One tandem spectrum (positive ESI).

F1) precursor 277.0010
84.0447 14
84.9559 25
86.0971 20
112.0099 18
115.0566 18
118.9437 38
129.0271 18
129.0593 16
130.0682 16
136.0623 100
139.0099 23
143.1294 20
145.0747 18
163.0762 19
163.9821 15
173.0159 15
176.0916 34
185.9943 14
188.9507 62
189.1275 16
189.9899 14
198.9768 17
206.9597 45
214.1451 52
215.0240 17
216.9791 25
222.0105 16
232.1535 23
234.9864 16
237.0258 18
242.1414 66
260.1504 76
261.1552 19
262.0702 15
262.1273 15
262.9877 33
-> Losses from the precursor: C2H4O2 to 216.9791. Retention time: 66 s.

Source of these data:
Organism: Homo sapiens
Instrument: maXis
Extract: 90% ethanol
Clinical group: rotavirus vaccine responder
Treatment: antibiotic use: <1 week
Cesarean delivery: Yes
Material: stool
Project: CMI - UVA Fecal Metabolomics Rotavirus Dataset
Keywords: CMI, GNPS, Fecal, Metabolomics
Repository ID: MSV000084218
